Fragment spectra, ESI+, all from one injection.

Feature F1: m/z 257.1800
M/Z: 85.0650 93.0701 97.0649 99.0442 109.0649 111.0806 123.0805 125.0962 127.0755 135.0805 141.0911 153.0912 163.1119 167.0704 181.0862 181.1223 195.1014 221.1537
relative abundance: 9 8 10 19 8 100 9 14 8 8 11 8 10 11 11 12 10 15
By mass alone: 93.0701 C7H9+. No confident formula. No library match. tR 1.9 min.

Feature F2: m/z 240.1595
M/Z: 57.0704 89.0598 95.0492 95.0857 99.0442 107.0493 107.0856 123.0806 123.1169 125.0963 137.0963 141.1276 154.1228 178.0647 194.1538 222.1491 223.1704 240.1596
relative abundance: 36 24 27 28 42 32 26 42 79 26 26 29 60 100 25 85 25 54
annotation: [C4H9+] - [C6H7O+] [C7H11+] [C5H7O2+] [C7H7O+] [C8H11+] [C8H11O+] [C9H15+] [C8H13O+] [C9H13O+] [C9H17O+] [C9H16NO+] - [C12H20NO+] [C13H20NO2+] - [C13H22NO3+ (precursor)]
Ion formula C13H22NO3+; adduct and structure open. Estimated probability 0.99. tR 2.6 min.

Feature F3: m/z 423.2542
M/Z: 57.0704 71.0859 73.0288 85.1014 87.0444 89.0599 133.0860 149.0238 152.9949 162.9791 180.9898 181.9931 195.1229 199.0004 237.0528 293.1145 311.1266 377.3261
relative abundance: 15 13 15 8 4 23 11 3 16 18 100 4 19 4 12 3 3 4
By mass alone: 89.0599 C4H9O2+, 85.1014 C6H13+, 73.0288 C3H5O2+, 71.0859 C5H11+, 57.0704 C4H9+. Commonly read as 89.0599 (polyethylene glycol unit), though other structures fit. No confident formula. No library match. tR 5.1 min.

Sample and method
Species: Homo sapiens
Instrument: Q Exactive
Method: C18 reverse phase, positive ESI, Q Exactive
Material: oral cavity swab
Time: day 9
Extract: ethanol-water (9:1)
Repository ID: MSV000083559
